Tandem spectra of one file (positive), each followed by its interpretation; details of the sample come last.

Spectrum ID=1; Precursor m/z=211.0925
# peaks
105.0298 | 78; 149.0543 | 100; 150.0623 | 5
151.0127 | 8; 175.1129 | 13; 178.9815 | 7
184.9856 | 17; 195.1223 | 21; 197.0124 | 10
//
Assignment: Tentative composition C9H16NaO4+. A better scan would help confirm this. Much of the strong signal is not assigned to this ion. RT 52 s.

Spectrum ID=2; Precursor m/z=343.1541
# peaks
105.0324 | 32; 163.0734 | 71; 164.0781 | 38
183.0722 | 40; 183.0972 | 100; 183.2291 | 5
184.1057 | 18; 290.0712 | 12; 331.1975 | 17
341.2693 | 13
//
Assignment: Tentative composition C20H23O5+. A better scan would help confirm this. Much of the strong signal is not assigned to this ion. RT 86 s.

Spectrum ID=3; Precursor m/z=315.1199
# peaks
102.0846 | 4; 105.0323 | 13 = C7H5O+; 149.0583 | 100 = C9H9O2+
150.0573 | 13; 151.0617 | 5; 185.0905 | 4
186.0837 | 3; 197.0821 | 5 = C10H13O4+; 209.0897 | 8
227.0939 | 4; 251.0924 | 6 = C13H15O5+ loss of C5H4; 253.0960 | 3
263.0829 | 4; 281.1099 | 5
//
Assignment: Tentatively Diethylene glycol dibenzoate, O=C(OCCOCCOC(=O)c1ccccc1)c1ccccc1 or a related isomer (C18H18O5, [M+H]+). Estimated probability 0.65. RT 134 s.
Possible structures for C18H18O5 [M+H]+ (probability): Diethylene glycol dibenzoate, O=C(OCCOCCOC(=O)c1ccccc1)c1ccccc1: 0.44; something else: 0.56

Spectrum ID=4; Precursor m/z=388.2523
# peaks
89.0576 | 9; 133.0583 | 5; 133.0849 | 7 = C6H13O3+
149.0189 | 5; 177.1051 | 12; 189.1300 | 6
206.0782 | 5; 207.1356 | 5; 283.1160 | 5
283.1814 | 5; 371.2236 | 100 = C16H35O9+ loss of NH3; 372.2057 | 13
372.2356 | 22; 388.2536 | 43 = precursor
//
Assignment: Tentatively Octaethylene glycol, OCCOCCOCCOCCOCCOCCOCCOCCO or a related isomer (C16H34O9, [M+NH4]+). This ion alone may not settle the call. Estimated probability 0.50. RT 147 s.

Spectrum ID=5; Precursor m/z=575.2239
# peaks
139.0427 | 13; 261.1125 | 48; 264.0695 | 18
318.1096 | 13; 321.1979 | 14; 337.0840 | 24 = C21H14NaO3+
337.1072 | 47; 338.0607 | 14; 338.1160 | 35
365.0897 | 31 = C17H17O9+; 365.1357 | 100; 366.1418 | 19
560.1053 | 11; 573.2072 | 13
//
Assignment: Likely formula C31H36O9 ([M+Na]+, ion C31H36NaO9+). A better scan would help confirm this. Estimated probability 0.72. RT 142 s.

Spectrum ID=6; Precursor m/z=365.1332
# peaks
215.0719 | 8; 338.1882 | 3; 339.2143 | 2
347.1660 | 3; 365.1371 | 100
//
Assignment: Tentative composition C20H22NaO5+. This ion alone may not settle the call. RT 116 s.

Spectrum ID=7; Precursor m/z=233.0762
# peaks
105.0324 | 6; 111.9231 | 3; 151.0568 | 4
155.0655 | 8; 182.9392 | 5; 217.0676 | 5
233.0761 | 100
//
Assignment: Tentative composition C11H14NaO4+. This ion alone may not settle the call. RT 50 s.

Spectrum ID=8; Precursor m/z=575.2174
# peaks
242.0158 | 8; 261.0432 | 13; 261.0929 | 47
306.1375 | 11; 337.0500 | 21 = C13H14NaO9+; 337.1013 | 21 = C18H18NaO5+
337.2048 | 8 = C19H29O5+; 338.0981 | 19; 365.1326 | 100 = C20H22NaO5+
366.1378 | 18; 441.2113 | 9; 442.0672 | 12
499.0795 | 13; 537.1299 | 8
//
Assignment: Tentative composition C31H36NaO9+. A better scan would help confirm this. Estimated probability 0.68. RT 58 s.

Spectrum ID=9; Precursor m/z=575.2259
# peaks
233.0698 | 12; 234.0804 | 11; 235.0733 | 11
261.0936 | 29; 285.9856 | 12; 292.9543 | 10
311.1857 | 13; 337.0425 | 9; 337.0963 | 86
338.0955 | 9; 338.1221 | 12; 365.1325 | 100 = C20H22NaO5+
366.1346 | 46; 555.1298 | 11
//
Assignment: Likely formula C31H36O9 ([M+Na]+, ion C31H36NaO9+). A better scan would help confirm this. Estimated probability 0.72. RT 62 s.

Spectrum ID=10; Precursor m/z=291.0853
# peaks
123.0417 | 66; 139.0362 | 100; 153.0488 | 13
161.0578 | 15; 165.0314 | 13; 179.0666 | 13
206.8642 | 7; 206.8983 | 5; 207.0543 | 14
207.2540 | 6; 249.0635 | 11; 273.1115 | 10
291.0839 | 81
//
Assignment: Ion formula C15H15O6+; adduct and structure open. Much of the strong signal is not assigned to this ion. RT 120 s.

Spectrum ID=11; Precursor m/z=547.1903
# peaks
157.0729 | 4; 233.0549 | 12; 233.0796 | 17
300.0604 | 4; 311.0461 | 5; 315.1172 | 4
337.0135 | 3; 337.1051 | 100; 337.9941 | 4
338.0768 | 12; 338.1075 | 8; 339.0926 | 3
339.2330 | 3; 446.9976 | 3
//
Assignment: Formula candidates: C26H31N2O11+, score 0.13. RT 56 s.

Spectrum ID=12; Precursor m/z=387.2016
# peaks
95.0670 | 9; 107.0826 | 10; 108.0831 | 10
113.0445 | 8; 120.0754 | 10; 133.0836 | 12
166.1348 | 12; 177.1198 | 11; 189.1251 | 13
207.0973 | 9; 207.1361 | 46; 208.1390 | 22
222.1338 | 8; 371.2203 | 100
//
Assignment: Tentative composition C19H31O8+. A better scan would help confirm this. Much of the strong signal is not assigned to this ion. RT 146 s.

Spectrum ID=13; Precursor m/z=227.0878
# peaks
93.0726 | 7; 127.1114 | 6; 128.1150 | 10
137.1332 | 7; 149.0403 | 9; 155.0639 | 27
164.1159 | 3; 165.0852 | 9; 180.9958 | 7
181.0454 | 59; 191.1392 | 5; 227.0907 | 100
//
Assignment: Precursor loses C2H6O to 181.0454, C6H6 to 149.0403. RT 144 s.

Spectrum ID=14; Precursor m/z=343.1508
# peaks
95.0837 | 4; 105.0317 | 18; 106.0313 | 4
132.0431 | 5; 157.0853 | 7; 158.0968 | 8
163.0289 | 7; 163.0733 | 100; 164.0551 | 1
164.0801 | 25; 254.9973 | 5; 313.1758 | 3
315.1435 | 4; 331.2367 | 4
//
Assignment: Ion formula C20H23O5+; adduct and structure open. A better scan would help confirm this. Much of the strong signal is not assigned to this ion. RT 48 s.

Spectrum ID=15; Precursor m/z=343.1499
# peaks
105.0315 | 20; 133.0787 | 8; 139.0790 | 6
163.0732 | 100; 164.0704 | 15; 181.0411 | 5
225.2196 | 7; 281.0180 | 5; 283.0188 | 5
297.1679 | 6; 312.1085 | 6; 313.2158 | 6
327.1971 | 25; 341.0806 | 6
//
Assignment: Ion formula C20H23O5+; adduct and structure open. A better scan would help confirm this. Much of the strong signal is not assigned to this ion. RT 140 s.

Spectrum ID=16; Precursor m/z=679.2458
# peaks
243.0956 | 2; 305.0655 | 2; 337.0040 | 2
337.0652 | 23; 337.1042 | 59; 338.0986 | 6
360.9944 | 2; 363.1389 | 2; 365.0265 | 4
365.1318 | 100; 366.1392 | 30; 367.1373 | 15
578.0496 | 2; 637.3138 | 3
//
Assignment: Formula candidates: C29H43O18+, score 0.26. RT 51 s.

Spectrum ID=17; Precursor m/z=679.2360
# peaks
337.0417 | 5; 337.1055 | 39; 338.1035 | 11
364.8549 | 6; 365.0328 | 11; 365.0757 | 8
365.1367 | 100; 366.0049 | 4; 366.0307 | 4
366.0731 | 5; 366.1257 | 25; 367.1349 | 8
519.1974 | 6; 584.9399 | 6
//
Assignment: Tentative composition C35H35N8O5S+. A better scan would help confirm this. Estimated probability 0.63. RT 84 s.
Possible structures for C35H34N8O5S [M+H]+ (probability): [C-]#[N+]C(=Cc1cc2c(s1)-c1ccc(N(C)CCOC(=O)NCc3ccc(COc4nc(N)nc5nc[nH]c45)cc3)cc1C2(C)C)C(=O)OC: 0.16; COC(=O)C(C#N)=Cc1cc2c(s1)-c1ccc(N(C)CCOC(=O)NCc3ccc(COc4nc(N)nc5nc[nH]c45)cc3)cc1C2(C)C: 0.07; something else: 0.77

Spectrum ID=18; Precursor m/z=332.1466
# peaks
149.0586 | 100 = C9H9O2+; 150.0667 | 17; 235.0604 | 10 = C12H11O5+ loss of C6H11N
297.1627 | 7; 314.1528 | 11
//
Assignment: Tentative composition C18H22NO5+. Estimated probability 0.52. RT 91 s.

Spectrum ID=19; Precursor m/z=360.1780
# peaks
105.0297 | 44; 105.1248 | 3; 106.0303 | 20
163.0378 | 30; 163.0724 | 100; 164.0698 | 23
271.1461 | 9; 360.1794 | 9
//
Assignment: Ion formula C20H26NO5+; adduct and structure open. A better scan would help confirm this. Much of the strong signal is not assigned to this ion. RT 54 s.

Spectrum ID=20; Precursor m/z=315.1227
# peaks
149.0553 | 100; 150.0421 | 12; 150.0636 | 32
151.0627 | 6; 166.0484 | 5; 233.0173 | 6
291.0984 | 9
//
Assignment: Tentative composition C16H20NaO5+. A better scan would help confirm this. Much of the strong signal is not assigned to this ion. RT 112 s.

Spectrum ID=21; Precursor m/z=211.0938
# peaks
105.0325 | 39 = C7H5O+ benzoyl; 149.0582 | 100 = C9H9O2+ (piece *CCOC(=O)c1ccccc1); 149.0870 | 15
150.0365 | 20; 167.0661 | 32; 175.1270 | 7
211.0926 | 25
//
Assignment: Likely 2-(2-Hydroxyethoxy)ethyl benzoate, O=C(OCCOCCO)c1ccccc1 (C11H14O4, [M+H]+). Likely class: Benzene and substituted derivatives. A better scan would help confirm this. Estimated probability 0.76. RT 134 s.
Possible structures for C11H14O4 [M+H]+ (probability): 2-(2-Hydroxyethoxy)ethyl benzoate, O=C(OCCOCCO)c1ccccc1: 0.76; something else: 0.24

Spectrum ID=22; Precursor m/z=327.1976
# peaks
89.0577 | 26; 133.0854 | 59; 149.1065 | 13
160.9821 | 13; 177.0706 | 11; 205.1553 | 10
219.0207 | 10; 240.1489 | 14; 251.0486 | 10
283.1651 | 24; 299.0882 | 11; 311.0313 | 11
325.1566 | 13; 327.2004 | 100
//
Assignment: Ion formula C14H31O8+; adduct and structure open. A better scan would help confirm this. RT 138 s.

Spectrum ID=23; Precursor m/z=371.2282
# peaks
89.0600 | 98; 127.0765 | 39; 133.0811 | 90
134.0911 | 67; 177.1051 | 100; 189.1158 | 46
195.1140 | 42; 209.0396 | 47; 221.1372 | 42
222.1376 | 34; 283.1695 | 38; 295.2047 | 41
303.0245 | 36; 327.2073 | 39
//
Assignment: Fragments with one fitting formula: 89.0600 C4H9O2+. Possible markers: 89.0600 (polyethylene glycol unit). RT 147 s.

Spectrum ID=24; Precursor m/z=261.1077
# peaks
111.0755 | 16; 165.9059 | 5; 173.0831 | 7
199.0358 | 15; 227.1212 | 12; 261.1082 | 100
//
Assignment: Tentative composition C13H18NaO4+. This ion alone may not settle the call. RT 140 s.

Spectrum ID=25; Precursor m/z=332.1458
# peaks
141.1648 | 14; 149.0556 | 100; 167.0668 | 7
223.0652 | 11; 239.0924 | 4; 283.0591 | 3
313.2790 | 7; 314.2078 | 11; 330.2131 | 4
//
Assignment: Ion formula C18H22NO5+; adduct and structure open. A better scan would help confirm this. Much of the strong signal is not assigned to this ion. RT 126 s.

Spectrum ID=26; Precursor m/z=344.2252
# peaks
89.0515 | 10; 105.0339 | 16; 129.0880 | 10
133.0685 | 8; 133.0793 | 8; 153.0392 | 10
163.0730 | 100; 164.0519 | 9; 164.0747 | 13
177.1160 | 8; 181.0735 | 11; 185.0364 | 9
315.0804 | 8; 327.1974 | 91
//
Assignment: Tentative composition C14H34NO8+. A better scan would help confirm this. RT 137 s.

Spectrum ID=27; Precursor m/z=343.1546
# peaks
105.0320 | 15 = C7H5O+; 149.0601 | 4; 157.0888 | 4
159.0871 | 5; 163.0250 | 3; 163.0748 | 100 = C10H11O2+
164.0758 | 11; 165.0848 | 3; 199.0914 | 4
291.1022 | 3; 312.2608 | 4; 325.9980 | 4
334.2191 | 2; 341.1714 | 4
//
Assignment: Likely formula C20H22O5 ([M+H]+, ion C20H23O5+). A better scan would help confirm this. Estimated probability 0.79. RT 49 s.
Possible structures for C20H22O5 [M+H]+ (probability): Di(propylene glycol) dibenzoate, CC(COCC(C)OC(=O)c1ccccc1)OC(=O)c1ccccc1: 0.22; something else: 0.78

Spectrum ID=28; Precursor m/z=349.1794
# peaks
85.9869 | 1; 116.0410 | 2; 153.0507 | 1
154.0693 | 1; 185.0808 | 11 = C9H13O4+; 186.0648 | 1
186.0820 | 2; 204.0641 | 1; 209.0904 | 1
245.1068 | 1; 303.0630 | 1; 315.1135 | 1
333.2881 | 1; 349.1831 | 100 = precursor
//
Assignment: Tentatively heptaethylene glycol, OCCOCCOCCOCCOCCOCCOCCO (C14H30O8, [M+Na]+). This ion alone may not settle the call. Estimated probability 0.54. RT 137 s.

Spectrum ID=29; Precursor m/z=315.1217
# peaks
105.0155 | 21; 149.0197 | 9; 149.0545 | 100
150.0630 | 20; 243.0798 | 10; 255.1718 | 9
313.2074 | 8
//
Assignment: Tentative composition C18H19O5+. A better scan would help confirm this. Much of the strong signal is not assigned to this ion. RT 81 s.

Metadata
Species: Homo sapiens
Instrument: maXis
Sample: treatment: decomposition of donor body outdoors; method: reverse phase C18, positive ESI, maXis II; extract: 80% methanol; material: skin swab; clinical group: deceased
Project: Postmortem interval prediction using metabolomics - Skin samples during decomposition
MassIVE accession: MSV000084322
